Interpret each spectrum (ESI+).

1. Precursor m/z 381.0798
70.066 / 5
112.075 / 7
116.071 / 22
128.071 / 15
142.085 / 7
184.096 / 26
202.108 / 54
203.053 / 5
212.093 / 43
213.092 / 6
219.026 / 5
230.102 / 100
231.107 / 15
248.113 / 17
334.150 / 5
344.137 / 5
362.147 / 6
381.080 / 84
Ion formula C15H18NaO10+; adduct and structure open. This scan alone may not settle the call. Some main peaks are unassigned, so the spectrum may be mixed. Retention time: 15 s.

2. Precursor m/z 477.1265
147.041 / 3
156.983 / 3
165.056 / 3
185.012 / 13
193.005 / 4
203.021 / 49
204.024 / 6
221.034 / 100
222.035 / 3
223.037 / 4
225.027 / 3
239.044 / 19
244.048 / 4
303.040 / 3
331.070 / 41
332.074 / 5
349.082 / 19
Reads as metal adduct ion. This scan alone may not settle the call. Confidence 0.70. Retention time: 96 s.

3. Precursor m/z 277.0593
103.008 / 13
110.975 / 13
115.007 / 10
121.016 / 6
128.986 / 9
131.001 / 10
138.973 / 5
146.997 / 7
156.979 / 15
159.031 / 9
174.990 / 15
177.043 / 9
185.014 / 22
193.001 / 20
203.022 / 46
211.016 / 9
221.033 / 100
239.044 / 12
Reads as metal adduct ion. Confidence 0.82. Retention time: 89 s.

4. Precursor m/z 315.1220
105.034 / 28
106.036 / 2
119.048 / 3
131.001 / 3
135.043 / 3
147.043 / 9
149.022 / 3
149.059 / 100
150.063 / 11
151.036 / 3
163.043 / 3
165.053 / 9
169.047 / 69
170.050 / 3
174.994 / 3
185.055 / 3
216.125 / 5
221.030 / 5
Likely Diethylene glycol dibenzoate, O=C(OCCOCCOC(=O)c1ccccc1)c1ccccc1 (C18H18O5, [M+H]+). This scan alone may not settle the call. Confidence 0.77. Retention time: 93 s.
Peak assignments: 105.034 = C7H5O+ benzoyl; 147.043 = C9H7O2+; 149.059 = C9H9O2+ (piece *CCOC(=O)c1ccccc1)
Chance of each structure for C18H18O5 [M+H]+: Diethylene glycol dibenzoate, O=C(OCCOCCOC(=O)c1ccccc1)c1ccccc1: 77%; other: 23%

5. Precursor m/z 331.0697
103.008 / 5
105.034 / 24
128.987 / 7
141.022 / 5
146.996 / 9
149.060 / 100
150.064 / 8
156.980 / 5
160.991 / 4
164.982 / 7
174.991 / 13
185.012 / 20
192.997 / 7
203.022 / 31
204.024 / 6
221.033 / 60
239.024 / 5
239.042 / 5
Reads as calcium adduct ion (CaC12H19O8+). Confidence 0.59. Retention time: 91 s.

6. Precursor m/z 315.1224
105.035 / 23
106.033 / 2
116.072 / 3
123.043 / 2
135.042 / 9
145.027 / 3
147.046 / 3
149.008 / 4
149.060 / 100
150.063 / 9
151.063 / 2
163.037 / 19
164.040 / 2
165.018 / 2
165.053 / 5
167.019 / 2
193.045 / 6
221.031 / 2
Likely Diethylene glycol dibenzoate, O=C(OCCOCCOC(=O)c1ccccc1)c1ccccc1 (C18H18O5, [M+H]+). This scan alone may not settle the call. Confidence 0.77. Retention time: 65 s.
Peak assignments: 149.060 = C9H9O2+ (piece *CCOC(=O)c1ccccc1)
Chance of each structure for C18H18O5 [M+H]+: Diethylene glycol dibenzoate, O=C(OCCOCCOC(=O)c1ccccc1)c1ccccc1: 77%; other: 23%

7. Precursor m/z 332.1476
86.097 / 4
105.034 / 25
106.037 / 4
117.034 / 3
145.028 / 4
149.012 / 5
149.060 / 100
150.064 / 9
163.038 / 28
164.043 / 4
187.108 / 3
[M+NH4]+ of C18H18O5; probably Diethylene glycol dibenzoate, O=C(OCCOCCOC(=O)c1ccccc1)c1ccccc1 or a near isomer. Confidence 0.86. Retention time: 62 s.
Peak assignments: 105.034 = C7H5O+; 145.028 = C9H5O2+; 149.060 = C9H9O2+; 163.038 = C9H7O3+
Chance of each structure for C18H18O5 [M+NH4]+: Diethylene glycol dibenzoate, O=C(OCCOCCOC(=O)c1ccccc1)c1ccccc1: 47%; other: 53%

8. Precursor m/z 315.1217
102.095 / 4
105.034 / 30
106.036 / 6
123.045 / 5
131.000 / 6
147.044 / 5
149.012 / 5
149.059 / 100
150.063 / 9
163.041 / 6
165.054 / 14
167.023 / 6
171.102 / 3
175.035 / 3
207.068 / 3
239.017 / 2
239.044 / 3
[M+H]+ of C18H18O5; probably Diethylene glycol dibenzoate, O=C(OCCOCCOC(=O)c1ccccc1)c1ccccc1 or a near isomer. Confidence 0.85. Retention time: 124 s.
Peak assignments: 105.034 = C7H5O+; 123.045 = C7H7O2+; 147.044 = C9H7O2+; 149.059 = C9H9O2+; 165.054 = C9H9O3+
Chance of each structure for C18H18O5 [M+H]+: Diethylene glycol dibenzoate, O=C(OCCOCCOC(=O)c1ccccc1)c1ccccc1: 40%; other: 60%

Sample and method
Source given for the study: food metagenome
Mass spectrometer: maXis
Study design: A survey of commercially available and homemade beverages (beer, wine, spirits, coffee, tea, milk, juices, soda, kombucha) profiled by untargeted LC-MS/MS for a global foodomics reference. Samples are different beverage types without designed replicates or interventions.
Sample metadata: beverage category: syrah, red; method: C18 RP-UHPLC, positive mode, Bruker maXis Impact; extract: ethanol extraction; material: Lorimar 2013 Grenache, Syrah, 13.5% AV
Dataset: GFOP beverage
MassIVE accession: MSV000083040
